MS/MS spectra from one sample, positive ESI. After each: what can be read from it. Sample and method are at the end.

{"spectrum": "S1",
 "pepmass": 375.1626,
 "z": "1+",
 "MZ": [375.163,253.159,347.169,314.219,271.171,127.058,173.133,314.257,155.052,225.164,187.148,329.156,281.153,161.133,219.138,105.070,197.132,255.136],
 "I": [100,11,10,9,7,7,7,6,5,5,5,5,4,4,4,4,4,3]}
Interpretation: [M+H]+ of C21H26O4S; best candidate, uncertain: 9-mercapto-11,17-dioxoandrosta-3,5-dien-3-yl acetate, CC(=O)OC1=CC2=CCC3C4CCC(=O)C4(C)CC(=O)C3(S)C2(C)CC1. (p = 0.57). Elutes at 3.5 min.
Peak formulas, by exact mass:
m/z 105.070 C8H9+
m/z 127.058 C7H11S+
m/z 155.052 C8H11OS+
m/z 161.133 C12H17+
m/z 173.133 C13H17+
m/z 187.148 C14H19+
m/z 197.132 C15H17+
m/z 219.138 C14H19O2+
m/z 225.164 C17H21+
m/z 253.159 C18H21O+
m/z 281.153 C19H21O2+
m/z 329.156 C20H25O2S+
m/z 347.169 C20H27O3S+
m/z 375.163 C21H27O4S+ precursor

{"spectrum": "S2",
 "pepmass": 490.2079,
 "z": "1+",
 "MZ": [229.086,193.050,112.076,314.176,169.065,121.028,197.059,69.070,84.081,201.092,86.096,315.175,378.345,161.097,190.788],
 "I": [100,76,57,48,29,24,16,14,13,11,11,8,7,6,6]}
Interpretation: Ion C25H32NO9+, likely [M+H]+ of C25H31NO9; structure open. (p = 0.85). Elutes at 3.5 min.
Chance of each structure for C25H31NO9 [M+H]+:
COc1cc(C=CC=CC=CC(=O)N2CCCCC2)ccc1OC1OC(C(=O)O)C(O)C(O)C1O (in silico) (15%)
something else (85%)
Peak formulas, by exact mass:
m/z 69.070 C5H9+
m/z 84.081 C5H10N+
m/z 86.096 C5H12N+
m/z 112.076 C6H10NO+
m/z 121.028 C7H5O2+
m/z 161.097 C11H13O+
m/z 169.065 C12H9O+
m/z 193.050 C10H9O4+
m/z 197.059 C13H9O2+
m/z 201.092 C13H13O2+
m/z 229.086 C14H13O3+
m/z 314.176 C19H24NO3+
m/z 315.175 C23H23O+

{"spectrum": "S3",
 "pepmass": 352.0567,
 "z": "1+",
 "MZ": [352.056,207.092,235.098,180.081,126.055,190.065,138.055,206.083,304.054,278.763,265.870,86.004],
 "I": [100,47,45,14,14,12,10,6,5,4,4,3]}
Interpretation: Mass differences fit CH4S to 304.054. Small ions: 138.055 C7H8NO2+, 126.055 C6H8NO2+. No confident formula. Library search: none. Elutes at 3.5 min.

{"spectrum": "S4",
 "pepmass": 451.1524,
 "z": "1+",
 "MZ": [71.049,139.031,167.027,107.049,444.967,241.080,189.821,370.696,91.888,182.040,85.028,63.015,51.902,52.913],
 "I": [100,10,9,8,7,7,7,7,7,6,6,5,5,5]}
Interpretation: Small ions: 107.049 C7H7O+, 85.028 C4H5O2+, 71.049 C4H7O+. No confident formula. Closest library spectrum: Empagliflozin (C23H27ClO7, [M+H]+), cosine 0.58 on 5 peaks; too weak to name it. Elutes at 3.5 min.

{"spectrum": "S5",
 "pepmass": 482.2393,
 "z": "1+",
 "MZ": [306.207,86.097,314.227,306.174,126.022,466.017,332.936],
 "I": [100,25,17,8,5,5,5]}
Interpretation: Tentative composition C24H36NO9+. Another ion of the same compound would help confirm this. (p = 0.88). Elutes at 3.6 min.
Peak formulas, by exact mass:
m/z 86.097 C5H12N+
m/z 306.207 C18H28NO3+

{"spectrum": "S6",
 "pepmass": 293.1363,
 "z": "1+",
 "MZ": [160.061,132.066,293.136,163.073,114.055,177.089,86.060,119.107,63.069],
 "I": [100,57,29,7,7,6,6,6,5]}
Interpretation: Small ions: 160.061 C6H10NO4+, 132.066 C5H10NO3+, 119.107 C6H15O2+, 114.055 C5H8NO2+, 86.060 C4H8NO+. No confident formula. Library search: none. Elutes at 3.7 min.

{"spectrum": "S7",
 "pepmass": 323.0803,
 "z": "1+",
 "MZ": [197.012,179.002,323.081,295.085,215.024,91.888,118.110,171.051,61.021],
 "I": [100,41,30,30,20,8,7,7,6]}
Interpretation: Likely metal adduct ion. (p = 0.71). Elutes at 3.7 min.

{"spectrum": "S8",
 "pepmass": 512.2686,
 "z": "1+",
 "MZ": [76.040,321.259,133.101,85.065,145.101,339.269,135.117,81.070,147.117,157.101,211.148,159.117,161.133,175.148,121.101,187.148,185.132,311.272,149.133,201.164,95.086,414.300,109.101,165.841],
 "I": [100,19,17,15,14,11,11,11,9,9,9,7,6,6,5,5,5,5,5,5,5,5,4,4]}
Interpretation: Ion C26H42NO7S+, likely [M+H]+ of C26H41NO7S; structure open. Class: Steroids and steroid derivatives. (p = 0.71). Elutes at 3.9 min.
Chance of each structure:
CC(CCC(=O)NCC(=O)O)C1CCC2C3CC=C4CC(OS(=O)(=O)O)CCC4(C)C3CCC12C as [M+H]+ (27%)
CC(CCC(=O)NCC(=O)O)C1CCC2C3C(O)CC4CC(OS(=O)(=O)O)CCC4(C)C3CCC12C as [M+H-H2O]+ (5%)
something else (68%)
Peak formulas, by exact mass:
m/z 76.040 C2H6NO2+
m/z 81.070 C6H9+
m/z 85.065 C5H9O+
m/z 95.086 C7H11+
m/z 109.101 C8H13+
m/z 121.101 C9H13+
m/z 133.101 C10H13+
m/z 135.117 C10H15+
m/z 145.101 C11H13+
m/z 147.117 C11H15+
m/z 149.133 C11H17+
m/z 157.101 C12H13+
m/z 159.117 C12H15+
m/z 161.133 C12H17+
m/z 175.148 C13H19+
m/z 185.132 C14H17+
m/z 187.148 C14H19+
m/z 201.164 C15H21+
m/z 211.148 C16H19+
m/z 321.259 C24H33+
m/z 339.269 C24H35O+
m/z 414.300 C26H40NO3+

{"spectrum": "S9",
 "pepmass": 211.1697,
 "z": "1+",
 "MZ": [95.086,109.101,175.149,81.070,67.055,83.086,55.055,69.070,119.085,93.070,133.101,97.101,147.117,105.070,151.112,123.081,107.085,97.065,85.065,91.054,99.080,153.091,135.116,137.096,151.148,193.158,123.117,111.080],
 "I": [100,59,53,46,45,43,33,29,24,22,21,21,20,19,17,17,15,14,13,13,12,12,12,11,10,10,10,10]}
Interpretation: Likely the lipid FA 13:1;O (C13H24O3, [M+H-H2O]+). (p = 0.74). Elutes at 4.0 min.
Peak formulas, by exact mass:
m/z 55.055 C4H7+
m/z 67.055 C5H7+
m/z 69.070 C5H9+
m/z 81.070 C6H9+
m/z 83.086 C6H11+
m/z 85.065 C5H9O+
m/z 91.054 C7H7+
m/z 93.070 C7H9+
m/z 95.086 C7H11+
m/z 97.065 C6H9O+
m/z 97.101 C7H13+
m/z 99.080 C6H11O+
m/z 105.070 C8H9+
m/z 107.085 C8H11+
m/z 109.101 C8H13+
m/z 111.080 C7H11O+
m/z 123.081 C8H11O+
m/z 123.117 C9H15+
m/z 133.101 C10H13+
m/z 135.116 C10H15+
m/z 137.096 C9H13O+
m/z 147.117 C11H15+
m/z 151.112 C10H15O+
m/z 151.148 C11H19+
m/z 153.091 C9H13O2+
m/z 175.149 C13H19+
m/z 193.158 C13H21O+

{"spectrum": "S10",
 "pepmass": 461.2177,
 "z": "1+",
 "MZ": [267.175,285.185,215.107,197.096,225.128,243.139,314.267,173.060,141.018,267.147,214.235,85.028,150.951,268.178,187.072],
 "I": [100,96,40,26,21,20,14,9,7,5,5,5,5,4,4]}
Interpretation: Ion C25H33O8+, likely [M+H]+ of C25H32O8; structure open. (p = 0.87). Elutes at 4.0 min.
Peak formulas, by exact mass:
m/z 85.028 C4H5O2+
m/z 141.018 C6H5O4+
m/z 173.060 C11H9O2+
m/z 197.096 C14H13O+
m/z 215.107 C14H15O2+
m/z 225.128 C16H17O+
m/z 243.139 C16H19O2+
m/z 267.175 C19H23O+
m/z 285.185 C19H25O2+

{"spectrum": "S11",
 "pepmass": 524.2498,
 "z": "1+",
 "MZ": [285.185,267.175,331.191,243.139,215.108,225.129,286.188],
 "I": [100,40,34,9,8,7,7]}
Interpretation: Ion C26H38NO10+, likely [M+NH4]+ of C26H34O10; structure open. Class: Prenol lipids. (p = 0.87). Elutes at 4.0 min.
Peak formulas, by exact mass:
m/z 215.108 C14H15O2+
m/z 243.139 C16H19O2+
m/z 267.175 C19H23O+
m/z 285.185 C19H25O2+
m/z 331.191 C20H27O4+

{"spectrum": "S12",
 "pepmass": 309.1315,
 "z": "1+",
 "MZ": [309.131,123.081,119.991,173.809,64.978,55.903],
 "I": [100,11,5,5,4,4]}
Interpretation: Tentative composition C14H22NaO6+. This scan alone may not settle the call. Elutes at 4.1 min.

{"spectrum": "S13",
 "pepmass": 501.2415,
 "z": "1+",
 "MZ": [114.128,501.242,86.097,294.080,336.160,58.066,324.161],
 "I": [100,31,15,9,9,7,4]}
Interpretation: [M+H]+ of C27H36N2O5S, probably CCCCNCCCOc1ccc(C(=O)c2c(CCCC)oc3ccc(NS(C)(=O)=O)cc23)cc1. (p = 0.73). Elutes at 4.1 min.
Chance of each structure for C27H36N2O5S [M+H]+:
CCCCNCCCOc1ccc(C(=O)c2c(CCCC)oc3ccc(NS(C)(=O)=O)cc23)cc1 (73%)
something else (27%)
Peak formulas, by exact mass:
m/z 58.066 C3H8N+
m/z 86.097 C5H12N+
m/z 114.128 C7H16N+
m/z 294.080 C14H16NO4S+
m/z 336.160 C21H22NO3+
m/z 501.242 C27H37N2O5S+ precursor

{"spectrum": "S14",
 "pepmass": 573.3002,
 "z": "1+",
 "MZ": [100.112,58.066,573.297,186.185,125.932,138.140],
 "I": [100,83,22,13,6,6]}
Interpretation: Small ions: 100.112 C6H14N+, 58.066 C3H8N+. No confident formula. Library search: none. Elutes at 4.2 min.

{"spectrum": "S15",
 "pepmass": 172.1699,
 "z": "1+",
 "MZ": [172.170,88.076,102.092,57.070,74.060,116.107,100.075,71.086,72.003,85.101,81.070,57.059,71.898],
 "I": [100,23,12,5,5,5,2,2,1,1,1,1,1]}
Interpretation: [M+H]+ of C10H21NO, probably Decanamide, CCCCCCCCCC(N)=O. Class: Fatty Acyls. (p = 0.73). Elutes at 4.3 min.
Chance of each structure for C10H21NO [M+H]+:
Decanamide, CCCCCCCCCC(N)=O (73%)
something else (27%)
Peak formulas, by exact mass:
m/z 57.070 C4H9+
m/z 71.086 C5H11+
m/z 74.060 C3H8NO+
m/z 81.070 C6H9+
m/z 85.101 C6H13+
m/z 88.076 C4H10NO+
m/z 100.075 C5H10NO+
m/z 102.092 C5H12NO+
m/z 116.107 C6H14NO+
m/z 172.170 C10H22NO+ precursor

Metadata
Sample origin: Homo sapiens
MS platform: Q Exactive
Study design: Untargeted LC-MS/MS profiling of plasma from patients with osteoarthritis. The runs are individual patient samples together with pooled QC and blanks, with no comparison groups.
Sample: material: plasma; clinical group: osteoarthritis
Dataset: 05122022 Osteoarthritis plasma
MassIVE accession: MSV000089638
